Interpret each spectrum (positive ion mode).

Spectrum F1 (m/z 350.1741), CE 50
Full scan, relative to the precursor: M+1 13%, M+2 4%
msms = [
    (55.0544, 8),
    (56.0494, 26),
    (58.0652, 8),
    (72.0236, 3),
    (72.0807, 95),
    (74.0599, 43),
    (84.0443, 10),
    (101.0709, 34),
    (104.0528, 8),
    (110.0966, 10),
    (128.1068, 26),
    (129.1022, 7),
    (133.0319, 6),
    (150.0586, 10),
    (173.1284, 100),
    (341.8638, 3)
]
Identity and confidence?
[M+H]+ of C14H27N3O5S; a weak lead is Thr-Val-Met, CSCCC(NC(=O)C(NC(=O)C(N)C(C)O)C(C)C)C(=O)O or something close to it. Class: Carboxylic acids and derivatives. Confidence 0.68. Retention 5.6 min.
Fragment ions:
  173.1284 C8H17N2O2+
  150.0586 C5H12NO2S+
  133.0319 C5H9O2S+
  129.1022 C6H13N2O+
  128.1068 C7H14NO+
  110.0966 C7H12N+
  104.0528 C4H10NS+
  101.0709 C4H9N2O+
  84.0443 C4H6NO+
  74.0599 C3H8NO+
  72.0807 C4H10N+
  58.0652 C3H8N+
  56.0494 C3H6N+
  55.0544 C4H7+
Structure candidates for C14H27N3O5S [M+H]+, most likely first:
  Thr-Val-Met, CSCCC(NC(=O)C(NC(=O)C(N)C(C)O)C(C)C)C(=O)O (0.68)
  Val-Thr-Met, CSCCC(NC(=O)C(NC(=O)C(N)C(C)C)C(C)O)C(=O)O (0.05)
  none of these (0.27)

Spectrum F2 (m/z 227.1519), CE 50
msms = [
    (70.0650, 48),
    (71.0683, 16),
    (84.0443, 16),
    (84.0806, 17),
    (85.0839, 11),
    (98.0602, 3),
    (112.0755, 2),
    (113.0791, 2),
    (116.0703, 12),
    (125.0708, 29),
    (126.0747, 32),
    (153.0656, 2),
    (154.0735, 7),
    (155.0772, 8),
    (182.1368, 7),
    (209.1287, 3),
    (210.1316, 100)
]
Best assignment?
Fragments with one fitting formula: 125.0708 C6H9N2O+, 116.0703 C5H10NO2+, 84.0806 C5H10N+, 84.0443 C4H6NO+, 70.0650 C4H8N+. No formula scored well. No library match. The spectrum may be mixed. Retention 5.6 min.

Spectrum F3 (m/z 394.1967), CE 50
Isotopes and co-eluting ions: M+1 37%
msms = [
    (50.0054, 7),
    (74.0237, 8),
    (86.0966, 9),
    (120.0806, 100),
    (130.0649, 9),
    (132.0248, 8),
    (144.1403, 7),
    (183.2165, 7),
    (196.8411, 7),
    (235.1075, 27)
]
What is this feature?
[M+H]+ of C19H27N3O6; a weak lead is Asp-Phe-Ile, CCC(C)C(NC(=O)C(Cc1ccccc1)NC(=O)C(N)CC(=O)O)C(=O)O or something close to it. Confidence 0.52. Retention 5.6 min.
Fragment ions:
  235.1075 C12H15N2O3+
  130.0649 C9H8N+
  120.0806 C8H10N+
  86.0966 C5H12N+
  74.0237 C2H4NO2+

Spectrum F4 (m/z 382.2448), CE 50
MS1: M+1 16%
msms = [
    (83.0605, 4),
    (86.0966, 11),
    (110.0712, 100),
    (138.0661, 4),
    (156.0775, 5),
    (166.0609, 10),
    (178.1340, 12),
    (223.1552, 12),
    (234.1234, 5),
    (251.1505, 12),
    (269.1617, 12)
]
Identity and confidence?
[M+H]+ of C18H31N5O4; a weak lead is CCC(C)C(N)C(=O)NC(Cc1cnc[nH]1)C(=O)NC(CC(C)C)C(=O)O or something close to it. Class: Polypeptides. Confidence 0.53. Retention 5.6 min.
Fragment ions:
  269.1617 C14H23NO4+•
  251.1505 C12H19N4O2+
  234.1234 C12H16N3O2+
  223.1552 C11H19N4O+
  178.1340 C10H16N3+
  166.0609 C7H8N3O2+
  156.0775 C6H10N3O2+
  110.0712 C5H8N3+
  86.0966 C5H12N+
  83.0605 C4H7N2+
Structure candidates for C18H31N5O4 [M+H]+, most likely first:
  CC(C)CC(N)C(=O)NC(Cc1cnc[nH]1)C(=O)NC(CC(C)C)C(=O)O (0.15)
  CCC(C)C(NC(=O)C(Cc1cnc[nH]1)NC(=O)C(N)CC(C)C)C(=O)O (0.09)
  CCC(C)C(N)C(=O)NC(Cc1cnc[nH]1)C(=O)NC(CC(C)C)C(=O)O (0.05)
  CCC(C)C(N)C(=O)NC(Cc1cnc[nH]1)C(=O)NC(C(=O)O)C(C)CC (0.04)
  none of these (0.67)

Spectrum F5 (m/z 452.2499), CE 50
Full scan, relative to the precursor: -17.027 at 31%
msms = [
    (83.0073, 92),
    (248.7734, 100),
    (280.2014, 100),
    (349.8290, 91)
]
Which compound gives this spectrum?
Tentative composition C21H34N5O6+. This scan alone may not settle the call. Much of the strong signal is not assigned to this ion. Retention 5.6 min.

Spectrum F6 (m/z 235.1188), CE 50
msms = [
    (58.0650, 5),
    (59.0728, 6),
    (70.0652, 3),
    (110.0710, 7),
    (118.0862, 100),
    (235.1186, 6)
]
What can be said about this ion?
Likely Cyclo(his-pro), O=C1C(Cc2cnc[nH]2)N=C(O)C2CCCN12 (C11H14N4O2, [M+H]+). Class: Carboxylic acids and derivatives. This scan alone may not settle the call. Confidence 0.71. The spectrum may be mixed. Retention 5.6 min.
Fragment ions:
  235.1186 precursor
  118.0862 C5H12NO2+
  110.0710 C5H8N3+ histidine immonium
  58.0650 C3H8N+
Structure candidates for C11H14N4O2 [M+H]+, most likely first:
  Cyclo(his-pro), O=C1C(Cc2cnc[nH]2)N=C(O)C2CCCN12 (0.71)
  none of these (0.29)

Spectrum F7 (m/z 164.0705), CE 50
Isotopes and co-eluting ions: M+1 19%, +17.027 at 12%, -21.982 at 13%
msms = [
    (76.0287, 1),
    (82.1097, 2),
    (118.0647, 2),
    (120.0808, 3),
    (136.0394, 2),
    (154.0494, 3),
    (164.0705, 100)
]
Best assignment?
C9H10NO2+; most likely C9H9NO2 as [M+H]+. No structure assigned. Confidence 0.81. Retention 5.7 min.
Fragment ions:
  164.0705 precursor
  136.0394 C7H6NO2+ (loss of C2H4)
  120.0808 C8H10N+ (loss of CO2)
  118.0647 C8H8N+ (loss of CH2O2)

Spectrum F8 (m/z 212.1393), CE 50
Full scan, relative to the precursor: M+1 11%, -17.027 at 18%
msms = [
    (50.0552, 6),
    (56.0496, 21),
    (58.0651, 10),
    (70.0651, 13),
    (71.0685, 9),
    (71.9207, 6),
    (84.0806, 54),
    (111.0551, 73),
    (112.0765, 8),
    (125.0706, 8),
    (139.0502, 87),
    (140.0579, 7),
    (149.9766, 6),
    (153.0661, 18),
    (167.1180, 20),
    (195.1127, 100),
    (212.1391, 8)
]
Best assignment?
C10H18N3O2+; most likely C10H17N3O2 as [M+H]+. No structure assigned. Confidence 0.81. Retention 5.7 min.
Fragment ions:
  212.1391 precursor
  195.1127 C10H15N2O2+ (loss of NH3)
  167.1180 C9H15N2O+ (loss of CH3NO)
  153.0661 C7H9N2O2+ (loss of C3H9N)
  139.0502 C6H7N2O2+ (loss of C4H11N)
  125.0706 C6H9N2O+ (loss of C4H9NO)
  112.0765 C6H10NO+
  111.0551 C5H7N2O+
  84.0806 C5H10N+
  70.0651 C4H8N+
  58.0651 C3H8N+
  56.0496 C3H6N+

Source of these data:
Organism: Escherichia coli
MS platform: Thermo Orbitrap Exploris 240
Strain: clinical isolate
Time: 2 h
Material: culture supernatant
Treatment: untreated growth control
Study: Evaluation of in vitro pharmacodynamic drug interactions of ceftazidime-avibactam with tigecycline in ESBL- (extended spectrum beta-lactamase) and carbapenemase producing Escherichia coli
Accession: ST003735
